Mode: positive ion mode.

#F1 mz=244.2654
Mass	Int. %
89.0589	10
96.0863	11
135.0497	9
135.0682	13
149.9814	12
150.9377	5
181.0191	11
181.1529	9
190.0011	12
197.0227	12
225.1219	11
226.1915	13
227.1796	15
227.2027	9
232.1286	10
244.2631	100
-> Best ion formula, uncertain: C15H34NO+. RT 293 s.

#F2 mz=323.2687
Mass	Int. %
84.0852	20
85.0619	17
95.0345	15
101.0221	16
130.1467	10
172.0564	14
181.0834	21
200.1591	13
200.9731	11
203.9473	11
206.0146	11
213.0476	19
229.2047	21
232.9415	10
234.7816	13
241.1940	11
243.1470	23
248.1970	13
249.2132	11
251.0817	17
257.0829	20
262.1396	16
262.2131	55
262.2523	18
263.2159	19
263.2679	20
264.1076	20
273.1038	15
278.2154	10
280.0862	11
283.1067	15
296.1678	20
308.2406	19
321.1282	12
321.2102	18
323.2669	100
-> Best ion formula, uncertain: C17H36N2NaO2+. Another ion of the same compound would help confirm this. Much of the strong signal is not assigned to this ion. RT 288 s.

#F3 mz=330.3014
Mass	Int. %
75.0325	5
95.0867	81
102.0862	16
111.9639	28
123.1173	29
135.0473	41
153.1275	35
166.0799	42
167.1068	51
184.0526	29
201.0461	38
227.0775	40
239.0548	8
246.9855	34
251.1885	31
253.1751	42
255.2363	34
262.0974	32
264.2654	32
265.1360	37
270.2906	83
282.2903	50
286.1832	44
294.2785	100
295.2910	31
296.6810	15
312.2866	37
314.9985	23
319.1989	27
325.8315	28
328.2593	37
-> Best ion formula, uncertain: C19H40NO3+. A better scan would help confirm this. RT 306 s.

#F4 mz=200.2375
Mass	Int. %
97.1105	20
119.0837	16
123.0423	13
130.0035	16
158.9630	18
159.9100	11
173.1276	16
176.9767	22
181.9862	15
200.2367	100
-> Best ion formula, uncertain: C13H30N+. A better scan would help confirm this. RT 295 s.

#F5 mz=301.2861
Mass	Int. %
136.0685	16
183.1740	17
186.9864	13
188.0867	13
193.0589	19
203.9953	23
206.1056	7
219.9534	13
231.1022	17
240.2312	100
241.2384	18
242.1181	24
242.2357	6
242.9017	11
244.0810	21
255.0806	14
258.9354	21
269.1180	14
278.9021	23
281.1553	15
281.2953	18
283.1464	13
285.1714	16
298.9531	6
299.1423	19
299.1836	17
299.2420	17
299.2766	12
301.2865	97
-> Best ion formula, uncertain: C17H37N2O2+. A better scan would help confirm this. Much of the strong signal is not assigned to this ion. RT 295 s.

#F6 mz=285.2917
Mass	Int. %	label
79.9889	5
82.9635	4
103.1184	6
103.9168	4
107.9369	4
112.9614	3
113.0591	35
113.0798	5
125.0735	3
128.1145	3
142.9056	4
145.0319	5
147.0653	5
149.9957	3
163.1097	4
180.9572	4
182.1175	4
183.1745	14	C12H23O+
203.0361	3
209.8168	3
226.8645	3
234.1111	4
239.2514	3
240.1474	5
240.2309	100	C15H30NO+ loss of C2H7N
241.2359	20
241.2830	5
242.2423	4
245.1041	4
250.9771	3
265.8065	4
268.2636	3
276.1386	4
285.2892	96	precursor
-> Ion C17H37N2O+, likely [M+H]+ of C17H36N2O; structure open. Estimated probability 0.83. RT 283 s.
Possible structures for C17H36N2O [M+H]+ (probability): N-[3-(Dimethylamino)propyl]dodecanamide, CCCCCCCCCCCC(=O)NCCCN(C)C 0.13; N-[2-(dimethylamino)ethyl]tridecanamide, CCCCCCCCCCCCC(=O)NCCN(C)C 0.10; N-[3-(ethylamino)propyl]dodecanamide, CCCCCCCCCCCC(=O)NCCCNCC 0.06; something else 0.71

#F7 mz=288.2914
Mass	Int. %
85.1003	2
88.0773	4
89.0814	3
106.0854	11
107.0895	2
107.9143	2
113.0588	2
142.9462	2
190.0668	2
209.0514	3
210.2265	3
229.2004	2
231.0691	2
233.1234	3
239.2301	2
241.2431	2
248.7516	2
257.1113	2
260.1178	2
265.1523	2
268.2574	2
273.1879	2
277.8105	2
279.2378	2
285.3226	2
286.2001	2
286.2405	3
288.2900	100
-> Best ion formula, uncertain: C17H38NO2+. RT 290 s.

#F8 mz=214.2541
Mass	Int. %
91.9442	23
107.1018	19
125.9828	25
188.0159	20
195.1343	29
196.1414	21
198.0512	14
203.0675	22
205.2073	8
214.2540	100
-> Best ion formula, uncertain: C14H32N+. Much of the strong signal is not assigned to this ion. RT 297 s.

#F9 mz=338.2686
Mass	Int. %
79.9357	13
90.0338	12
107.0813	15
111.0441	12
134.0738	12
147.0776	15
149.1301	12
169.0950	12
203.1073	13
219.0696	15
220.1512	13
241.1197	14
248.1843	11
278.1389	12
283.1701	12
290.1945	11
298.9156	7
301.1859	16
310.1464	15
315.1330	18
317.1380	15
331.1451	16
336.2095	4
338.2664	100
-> Best ion formula, uncertain: C18H37NNaO3+. Another ion of the same compound would help confirm this. RT 293 s.

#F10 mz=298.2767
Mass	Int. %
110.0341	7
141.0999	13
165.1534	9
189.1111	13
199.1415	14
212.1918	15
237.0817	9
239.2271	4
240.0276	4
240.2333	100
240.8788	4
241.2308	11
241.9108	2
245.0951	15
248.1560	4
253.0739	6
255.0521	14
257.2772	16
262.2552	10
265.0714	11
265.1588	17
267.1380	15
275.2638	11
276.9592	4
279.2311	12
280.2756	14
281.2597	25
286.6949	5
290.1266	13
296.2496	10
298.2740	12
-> Ion formula C18H36NO2+; adduct and structure open. Much of the strong signal is not assigned to this ion. RT 291 s.

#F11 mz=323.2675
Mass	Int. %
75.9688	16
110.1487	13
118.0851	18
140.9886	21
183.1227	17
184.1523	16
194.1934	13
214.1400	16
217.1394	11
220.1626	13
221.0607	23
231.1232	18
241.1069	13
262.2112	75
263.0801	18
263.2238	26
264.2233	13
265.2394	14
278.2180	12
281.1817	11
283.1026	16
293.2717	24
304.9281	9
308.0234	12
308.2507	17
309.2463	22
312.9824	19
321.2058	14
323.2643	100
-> Best ion formula, uncertain: C17H36N2NaO2+. Another ion of the same compound would help confirm this. Much of the strong signal is not assigned to this ion. RT 284 s.

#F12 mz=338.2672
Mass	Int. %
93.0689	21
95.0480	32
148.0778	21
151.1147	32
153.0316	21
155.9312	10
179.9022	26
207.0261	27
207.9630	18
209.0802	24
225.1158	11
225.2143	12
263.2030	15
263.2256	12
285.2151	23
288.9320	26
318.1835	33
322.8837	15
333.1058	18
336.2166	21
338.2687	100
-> Best ion formula, uncertain: C18H37NNaO3+. Another ion of the same compound would help confirm this. RT 290 s.

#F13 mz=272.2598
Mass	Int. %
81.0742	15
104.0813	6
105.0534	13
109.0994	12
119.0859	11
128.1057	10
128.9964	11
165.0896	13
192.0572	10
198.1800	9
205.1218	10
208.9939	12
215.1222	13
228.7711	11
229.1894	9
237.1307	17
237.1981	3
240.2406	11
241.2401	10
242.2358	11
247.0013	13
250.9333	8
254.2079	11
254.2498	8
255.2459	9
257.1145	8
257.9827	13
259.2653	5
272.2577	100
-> Best ion formula, uncertain: C16H34NO2+. Much of the strong signal is not assigned to this ion. RT 292 s.

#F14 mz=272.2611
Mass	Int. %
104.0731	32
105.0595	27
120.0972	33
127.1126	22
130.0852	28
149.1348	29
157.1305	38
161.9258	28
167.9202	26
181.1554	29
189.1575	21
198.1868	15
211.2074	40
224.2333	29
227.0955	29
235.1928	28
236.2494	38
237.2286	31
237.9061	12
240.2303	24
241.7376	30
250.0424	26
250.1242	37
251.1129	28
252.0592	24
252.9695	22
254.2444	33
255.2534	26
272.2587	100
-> Ion formula C16H34NO2+; adduct and structure open. Much of the strong signal is not assigned to this ion. RT 295 s.

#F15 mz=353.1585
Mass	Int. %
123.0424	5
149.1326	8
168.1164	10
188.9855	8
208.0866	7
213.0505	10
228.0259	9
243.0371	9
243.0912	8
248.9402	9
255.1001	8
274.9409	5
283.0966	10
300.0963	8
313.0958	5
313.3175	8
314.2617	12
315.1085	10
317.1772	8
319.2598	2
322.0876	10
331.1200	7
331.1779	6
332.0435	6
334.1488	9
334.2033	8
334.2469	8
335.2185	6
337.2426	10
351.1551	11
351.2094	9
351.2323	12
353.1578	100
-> Mass differences fit HCl to 317.1772. Small ions: 149.1326 C11H17+. RT 288 s.

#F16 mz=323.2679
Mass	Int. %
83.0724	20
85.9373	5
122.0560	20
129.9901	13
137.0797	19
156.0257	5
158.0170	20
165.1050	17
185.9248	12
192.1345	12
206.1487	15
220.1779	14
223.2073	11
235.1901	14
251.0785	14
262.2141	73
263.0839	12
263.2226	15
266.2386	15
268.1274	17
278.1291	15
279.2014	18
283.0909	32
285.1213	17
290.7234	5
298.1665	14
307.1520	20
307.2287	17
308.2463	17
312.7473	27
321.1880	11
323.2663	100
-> Best ion formula, uncertain: C17H36N2NaO2+. Another ion of the same compound would help confirm this. RT 286 s.

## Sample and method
Sample origin: Homo sapiens
Mass spectrometer: maXis
Sample metadata: material: hand skin swab; extract: ethanol-water (1:1); method: C18 reverse phase, ESI positive, maXis; clinical group: healthy
Study: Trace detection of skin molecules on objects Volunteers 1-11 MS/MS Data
